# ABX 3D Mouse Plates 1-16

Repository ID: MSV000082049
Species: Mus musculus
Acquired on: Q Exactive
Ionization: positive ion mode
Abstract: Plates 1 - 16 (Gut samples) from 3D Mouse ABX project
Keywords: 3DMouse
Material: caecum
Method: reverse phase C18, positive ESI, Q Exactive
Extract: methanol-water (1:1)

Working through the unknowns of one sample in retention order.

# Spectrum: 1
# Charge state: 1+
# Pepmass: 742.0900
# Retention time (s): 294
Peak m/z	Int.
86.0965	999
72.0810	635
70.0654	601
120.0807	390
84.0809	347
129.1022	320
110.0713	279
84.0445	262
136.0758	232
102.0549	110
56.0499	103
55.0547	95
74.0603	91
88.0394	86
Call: Small ions: 136.0758 C8H10NO+, 120.0807 C8H10N+, 110.0713 C5H8N3+, 102.0549 C4H8NO2+, 88.0394 C3H6NO2+, 86.0965 C5H12N+, 84.0809 C5H10N+, 84.0445 C4H6NO+, 74.0603 C3H8NO+, 72.0810 C4H10N+, 70.0654 C4H8N+, 56.0499 C3H6N+, 55.0547 C4H7+.

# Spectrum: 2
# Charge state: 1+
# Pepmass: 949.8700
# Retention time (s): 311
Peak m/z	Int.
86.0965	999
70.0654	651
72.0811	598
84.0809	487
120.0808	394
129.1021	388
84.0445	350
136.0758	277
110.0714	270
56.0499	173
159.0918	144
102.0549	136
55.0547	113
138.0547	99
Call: Small ions: 159.0918 C10H11N2+, 138.0547 C7H8NO2+, 136.0758 C8H10NO+, 120.0808 C8H10N+, 110.0714 C5H8N3+, 102.0549 C4H8NO2+, 86.0965 C5H12N+, 84.0809 C5H10N+, 84.0445 C4H6NO+, 72.0811 C4H10N+, 70.0654 C4H8N+, 56.0499 C3H6N+, 55.0547 C4H7+.

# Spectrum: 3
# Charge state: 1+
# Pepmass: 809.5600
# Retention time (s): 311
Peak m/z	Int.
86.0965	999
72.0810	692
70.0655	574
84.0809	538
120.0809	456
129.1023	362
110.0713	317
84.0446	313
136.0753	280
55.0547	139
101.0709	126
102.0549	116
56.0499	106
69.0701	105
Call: Small ions: 120.0809 C8H10N+, 110.0713 C5H8N3+, 102.0549 C4H8NO2+, 101.0709 C4H9N2O+, 86.0965 C5H12N+, 84.0809 C5H10N+, 84.0446 C4H6NO+, 72.0810 C4H10N+, 70.0655 C4H8N+, 69.0701 C5H9+, 56.0499 C3H6N+, 55.0547 C4H7+.

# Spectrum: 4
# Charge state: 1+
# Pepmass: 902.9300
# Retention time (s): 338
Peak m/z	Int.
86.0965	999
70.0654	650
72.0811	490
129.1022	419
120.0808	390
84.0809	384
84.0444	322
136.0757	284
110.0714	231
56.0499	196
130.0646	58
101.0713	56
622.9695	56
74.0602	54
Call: Small ions: 136.0757 C8H10NO+, 130.0646 C9H8N+, 120.0808 C8H10N+, 110.0714 C5H8N3+, 101.0713 C4H9N2O+, 86.0965 C5H12N+, 84.0809 C5H10N+, 84.0444 C4H6NO+, 74.0602 C3H8NO+, 72.0811 C4H10N+, 70.0654 C4H8N+, 56.0499 C3H6N+.

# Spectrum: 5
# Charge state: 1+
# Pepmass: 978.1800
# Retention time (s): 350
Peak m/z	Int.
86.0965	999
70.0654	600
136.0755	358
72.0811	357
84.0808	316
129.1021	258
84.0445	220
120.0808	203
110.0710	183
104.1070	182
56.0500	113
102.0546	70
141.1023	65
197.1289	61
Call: Small ions: 141.1023 C7H13N2O+, 136.0755 C8H10NO+, 120.0808 C8H10N+, 110.0710 C5H8N3+, 104.1070 C5H14NO+, 102.0546 C4H8NO2+, 86.0965 C5H12N+, 84.0808 C5H10N+, 84.0445 C4H6NO+, 72.0811 C4H10N+, 70.0654 C4H8N+, 56.0500 C3H6N+.

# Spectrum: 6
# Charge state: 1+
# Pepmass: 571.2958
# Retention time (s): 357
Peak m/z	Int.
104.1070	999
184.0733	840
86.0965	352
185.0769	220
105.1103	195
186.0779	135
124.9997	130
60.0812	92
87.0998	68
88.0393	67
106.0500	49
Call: Best ion formula, uncertain: C24H48N2O11P+. Confidence 0.63.
Fragment ions: 184.0733 C5H15NO4P+; 124.9997 C2H6O4P+; 106.0500 C3H8NO3+; 104.1070 C5H14NO+; 88.0393 C3H6NO2+; 86.0965 C5H12N+; 60.0812 C3H10N+

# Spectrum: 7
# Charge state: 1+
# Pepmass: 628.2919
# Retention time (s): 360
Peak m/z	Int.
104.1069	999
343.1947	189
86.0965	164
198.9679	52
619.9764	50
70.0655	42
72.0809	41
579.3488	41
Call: Small ions: 104.1069 C5H14NO+, 86.0965 C5H12N+.

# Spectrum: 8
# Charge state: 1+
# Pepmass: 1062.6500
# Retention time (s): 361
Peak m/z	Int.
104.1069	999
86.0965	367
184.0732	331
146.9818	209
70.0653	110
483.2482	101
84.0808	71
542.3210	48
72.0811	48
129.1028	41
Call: Small ions: 104.1069 C5H14NO+, 86.0965 C5H12N+, 84.0808 C5H10N+, 70.0653 C4H8N+.
